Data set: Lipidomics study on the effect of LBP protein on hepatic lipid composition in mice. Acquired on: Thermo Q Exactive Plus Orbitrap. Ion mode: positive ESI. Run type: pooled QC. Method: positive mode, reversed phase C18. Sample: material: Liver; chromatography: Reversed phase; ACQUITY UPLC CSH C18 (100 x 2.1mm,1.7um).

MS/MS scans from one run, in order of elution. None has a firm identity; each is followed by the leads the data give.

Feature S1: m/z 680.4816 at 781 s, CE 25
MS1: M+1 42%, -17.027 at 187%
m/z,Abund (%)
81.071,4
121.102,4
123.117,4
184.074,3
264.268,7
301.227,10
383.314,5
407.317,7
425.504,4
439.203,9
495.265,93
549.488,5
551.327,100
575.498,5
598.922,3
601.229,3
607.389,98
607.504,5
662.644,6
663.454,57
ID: Ion formula C42H67NO4P+; adduct and structure open.

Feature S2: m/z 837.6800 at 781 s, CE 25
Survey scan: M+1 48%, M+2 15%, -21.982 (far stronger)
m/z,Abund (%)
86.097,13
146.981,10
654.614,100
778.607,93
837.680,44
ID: Probably SM 42:1;O2, C47H95N2O6P, as [M+Na]+.
Annotated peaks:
  86.097 C5H12N+
  837.680 C47H95N2NaO6P+ precursor

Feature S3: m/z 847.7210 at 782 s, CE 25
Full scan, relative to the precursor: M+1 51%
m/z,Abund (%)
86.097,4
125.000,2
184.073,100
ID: Best ion formula, uncertain: C48H100N2O7P+.
Annotated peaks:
  86.097 C5H12N+
  184.073 C5H15NO4P+

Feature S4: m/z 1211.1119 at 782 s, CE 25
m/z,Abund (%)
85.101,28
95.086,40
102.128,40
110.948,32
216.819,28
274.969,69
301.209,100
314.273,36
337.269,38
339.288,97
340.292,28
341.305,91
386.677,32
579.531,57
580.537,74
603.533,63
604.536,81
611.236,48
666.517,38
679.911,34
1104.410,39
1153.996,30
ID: Best ion formula, uncertain: C74H148NO10+. This ion alone may not settle the call. Some main peaks are unassigned, so the spectrum may be mixed.

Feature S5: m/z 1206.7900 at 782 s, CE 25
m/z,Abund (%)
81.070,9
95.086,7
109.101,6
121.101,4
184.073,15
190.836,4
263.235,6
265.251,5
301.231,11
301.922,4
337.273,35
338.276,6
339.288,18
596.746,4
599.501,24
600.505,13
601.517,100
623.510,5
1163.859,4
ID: Fragments with one fitting formula: 109.101 C8H13+, 95.086 C7H11+, 81.070 C6H9+.

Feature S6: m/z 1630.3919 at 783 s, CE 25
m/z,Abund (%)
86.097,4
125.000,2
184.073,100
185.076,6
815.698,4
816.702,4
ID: Probably SM 42:1;O2, C47H95N2O6P, as [2M+H]+. This ion alone may not settle the call.

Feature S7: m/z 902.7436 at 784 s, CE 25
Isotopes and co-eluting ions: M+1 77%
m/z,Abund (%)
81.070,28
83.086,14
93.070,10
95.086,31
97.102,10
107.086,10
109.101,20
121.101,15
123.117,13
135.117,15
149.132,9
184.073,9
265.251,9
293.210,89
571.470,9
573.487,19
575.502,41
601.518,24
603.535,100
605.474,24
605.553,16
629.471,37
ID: Best ion formula, uncertain: C55H100NO8+.
Annotated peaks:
  81.070 C6H9+
  83.086 C6H11+
  93.070 C7H9+
  95.086 C7H11+
  97.102 C7H13+
  107.086 C8H11+
  109.101 C8H13+
  121.101 C9H13+
  123.117 C9H15+
  135.117 C10H15+
  149.132 C11H17+
  573.487 C37H65O4+
  601.518 C39H69O4+
  603.535 C39H71O4+
  605.553 C39H73O4+

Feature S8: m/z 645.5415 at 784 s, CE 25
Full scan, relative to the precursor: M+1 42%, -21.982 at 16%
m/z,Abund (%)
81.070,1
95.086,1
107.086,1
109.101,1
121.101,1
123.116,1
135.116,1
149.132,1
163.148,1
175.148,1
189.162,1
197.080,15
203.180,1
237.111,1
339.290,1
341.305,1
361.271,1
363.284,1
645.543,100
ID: Likely formula C39H74O5 ([M+Na]+, ion C39H74NaO5+). Class: Glycerolipids.
Annotated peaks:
  81.070 C6H9+
  95.086 C7H11+
  109.101 C8H13+
  121.101 C9H13+
  123.116 C9H15+
  135.116 C10H15+
  149.132 C11H17+
  163.148 C12H19+
  197.080 C10H13O4+
  203.180 C15H23+
  237.111 C11H18NaO4+
  339.290 C21H39O3+
  341.305 C21H41O3+
  361.271 C21H38NaO3+
  645.543 C39H74NaO5+ precursor

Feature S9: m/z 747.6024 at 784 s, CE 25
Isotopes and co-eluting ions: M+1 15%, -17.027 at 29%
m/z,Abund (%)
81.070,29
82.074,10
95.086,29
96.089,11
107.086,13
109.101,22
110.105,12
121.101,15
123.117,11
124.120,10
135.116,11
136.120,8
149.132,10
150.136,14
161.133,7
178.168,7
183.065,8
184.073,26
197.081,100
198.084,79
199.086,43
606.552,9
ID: Best ion formula, uncertain: C44H82NaO7+.

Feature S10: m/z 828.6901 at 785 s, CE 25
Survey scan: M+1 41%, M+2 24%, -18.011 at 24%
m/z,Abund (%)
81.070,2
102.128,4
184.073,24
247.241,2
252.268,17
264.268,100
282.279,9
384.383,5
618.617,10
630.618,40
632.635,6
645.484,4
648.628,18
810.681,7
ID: Ion formula C48H94NO9+; adduct and structure open.

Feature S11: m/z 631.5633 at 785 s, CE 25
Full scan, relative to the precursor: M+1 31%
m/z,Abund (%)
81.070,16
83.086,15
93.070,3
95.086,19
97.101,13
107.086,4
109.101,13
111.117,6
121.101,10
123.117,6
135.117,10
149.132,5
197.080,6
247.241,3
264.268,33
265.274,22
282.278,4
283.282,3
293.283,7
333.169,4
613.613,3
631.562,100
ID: Fragments with one fitting formula: 149.132 C11H17+, 135.117 C10H15+, 123.117 C9H15+, 121.101 C9H13+, 111.117 C8H15+, 109.101 C8H13+, 107.086 C8H11+, 97.101 C7H13+, 95.086 C7H11+, 93.070 C7H9+, 83.086 C6H11+, 81.070 C6H9+.

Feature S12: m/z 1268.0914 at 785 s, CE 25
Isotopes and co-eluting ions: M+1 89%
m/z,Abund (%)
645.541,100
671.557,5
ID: Best ion formula, uncertain: C78H148NaO10+. Some main peaks are unassigned, so the spectrum may be mixed.

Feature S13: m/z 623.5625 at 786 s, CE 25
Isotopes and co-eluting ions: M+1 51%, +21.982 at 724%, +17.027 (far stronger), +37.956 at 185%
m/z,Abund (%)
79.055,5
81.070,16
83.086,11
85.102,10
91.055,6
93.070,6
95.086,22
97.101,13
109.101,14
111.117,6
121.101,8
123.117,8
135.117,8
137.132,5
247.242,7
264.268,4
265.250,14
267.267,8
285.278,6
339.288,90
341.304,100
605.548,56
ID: Ion formula C39H75O5+; adduct and structure open.

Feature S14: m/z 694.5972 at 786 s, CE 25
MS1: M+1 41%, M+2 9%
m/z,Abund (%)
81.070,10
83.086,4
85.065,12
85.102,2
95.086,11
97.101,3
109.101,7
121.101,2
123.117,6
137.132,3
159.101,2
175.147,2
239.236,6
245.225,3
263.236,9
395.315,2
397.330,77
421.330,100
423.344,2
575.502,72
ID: Ion formula C42H80NO6+; adduct and structure open.
Annotated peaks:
  81.070 C6H9+
  85.065 C5H9O+
  95.086 C7H11+
  109.101 C8H13+
  123.117 C9H15+
  239.236 C16H31O+
  397.330 C24H45O4+
  575.502 C37H67O4+

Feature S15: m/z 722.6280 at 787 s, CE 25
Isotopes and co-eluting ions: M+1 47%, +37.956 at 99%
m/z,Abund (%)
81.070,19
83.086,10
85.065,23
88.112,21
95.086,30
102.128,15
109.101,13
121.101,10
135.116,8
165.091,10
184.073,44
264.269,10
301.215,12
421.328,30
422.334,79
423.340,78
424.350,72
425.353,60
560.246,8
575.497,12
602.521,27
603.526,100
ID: Fragments with one fitting formula: 121.101 C9H13+, 109.101 C8H13+, 102.128 C6H16N+, 95.086 C7H11+, 88.112 C5H14N+, 85.065 C5H9O+, 83.086 C6H11+, 81.070 C6H9+.

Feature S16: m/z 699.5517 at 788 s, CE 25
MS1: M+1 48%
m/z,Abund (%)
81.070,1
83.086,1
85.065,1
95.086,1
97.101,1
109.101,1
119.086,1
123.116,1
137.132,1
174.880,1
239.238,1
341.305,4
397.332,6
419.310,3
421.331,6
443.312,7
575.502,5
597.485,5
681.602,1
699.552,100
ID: Ion formula C42H76NaO6+; adduct and structure open.
Annotated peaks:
  81.070 C6H9+
  83.086 C6H11+
  85.065 C5H9O+
  95.086 C7H11+
  97.101 C7H13+
  109.101 C8H13+
  119.086 C9H11+
  123.116 C9H15+
  137.132 C10H17+
  239.238 C16H31O+
  341.305 C21H41O3+
  397.332 C24H45O4+
  597.485 C37H66NaO4+
  699.552 C42H76NaO6+ precursor

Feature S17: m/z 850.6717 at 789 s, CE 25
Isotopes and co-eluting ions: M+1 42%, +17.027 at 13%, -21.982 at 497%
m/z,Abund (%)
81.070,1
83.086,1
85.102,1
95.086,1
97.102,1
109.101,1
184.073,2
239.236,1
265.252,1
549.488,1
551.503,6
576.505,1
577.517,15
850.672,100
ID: Probably HexCer 42:1;O3, C48H93NO9, as [M+Na]+. This ion alone may not settle the call.
Annotated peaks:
  81.070 C6H9+
  83.086 C6H11+
  85.102 C6H13+
  95.086 C7H11+
  97.102 C7H13+
  109.101 C8H13+
  184.073 C9H12O4+•
  265.252 C16H34NaO+
  577.517 C35H70NaO4+
  850.672 C48H93NNaO9+ precursor

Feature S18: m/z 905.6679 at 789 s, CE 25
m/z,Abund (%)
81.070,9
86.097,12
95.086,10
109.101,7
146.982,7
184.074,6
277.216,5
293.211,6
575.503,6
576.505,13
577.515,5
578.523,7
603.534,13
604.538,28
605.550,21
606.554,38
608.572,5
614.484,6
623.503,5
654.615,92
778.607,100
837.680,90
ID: Fragments with one fitting formula: 109.101 C8H13+, 95.086 C7H11+, 86.097 C5H12N+, 81.070 C6H9+. The spectrum may be mixed.

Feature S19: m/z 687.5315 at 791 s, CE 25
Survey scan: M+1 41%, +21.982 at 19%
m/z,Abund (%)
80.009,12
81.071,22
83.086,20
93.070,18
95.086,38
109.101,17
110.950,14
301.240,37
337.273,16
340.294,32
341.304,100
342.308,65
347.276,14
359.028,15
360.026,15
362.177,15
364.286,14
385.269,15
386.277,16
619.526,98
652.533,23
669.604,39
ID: Fragments with one fitting formula: 109.101 C8H13+, 95.086 C7H11+, 93.070 C7H9+, 83.086 C6H11+, 81.071 C6H9+.

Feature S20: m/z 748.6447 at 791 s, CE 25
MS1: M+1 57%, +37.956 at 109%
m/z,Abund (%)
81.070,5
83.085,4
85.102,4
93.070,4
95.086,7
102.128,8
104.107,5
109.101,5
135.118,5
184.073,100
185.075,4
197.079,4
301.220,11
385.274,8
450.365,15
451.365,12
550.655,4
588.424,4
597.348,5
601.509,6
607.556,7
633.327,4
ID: Fragments with one fitting formula: 135.118 C10H15+, 109.101 C8H13+, 104.107 C5H14NO+, 102.128 C6H16N+, 95.086 C7H11+.

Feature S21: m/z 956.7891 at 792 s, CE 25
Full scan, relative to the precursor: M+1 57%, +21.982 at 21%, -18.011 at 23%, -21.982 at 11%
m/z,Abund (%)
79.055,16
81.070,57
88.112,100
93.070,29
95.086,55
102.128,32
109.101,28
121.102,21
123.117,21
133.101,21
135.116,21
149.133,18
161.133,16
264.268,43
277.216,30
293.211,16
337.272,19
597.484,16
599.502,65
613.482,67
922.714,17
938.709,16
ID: Best ion formula, uncertain: C59H106NO8+.
Annotated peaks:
  79.055 C6H7+
  81.070 C6H9+
  93.070 C7H9+
  95.086 C7H11+
  109.101 C8H13+
  121.102 C9H13+
  123.117 C9H15+
  133.101 C10H13+
  135.116 C10H15+
  149.133 C11H17+
  161.133 C12H17+
  264.268 C18H34N+
  277.216 C18H29O2+
  293.211 C18H29O3+
  613.482 C39H65O5+

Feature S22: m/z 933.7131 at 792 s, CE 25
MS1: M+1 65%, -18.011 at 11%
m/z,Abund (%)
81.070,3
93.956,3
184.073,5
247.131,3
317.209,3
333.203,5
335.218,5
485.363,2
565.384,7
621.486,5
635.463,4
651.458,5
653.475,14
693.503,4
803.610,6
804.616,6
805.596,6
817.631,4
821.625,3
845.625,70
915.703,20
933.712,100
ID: Best ion formula, uncertain: C57H98NaO8+.
Annotated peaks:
  247.131 C13H20NaO3+
  317.209 C18H30NaO3+
  621.486 C39H66NaO4+
  653.475 C39H66NaO6+
  805.596 C49H82NaO7+
  817.631 C51H86NaO6+
  821.625 C50H86NaO7+
  845.625 C52H86NaO7+ (loss of C5H12O)
  933.712 C57H98NaO8+ precursor
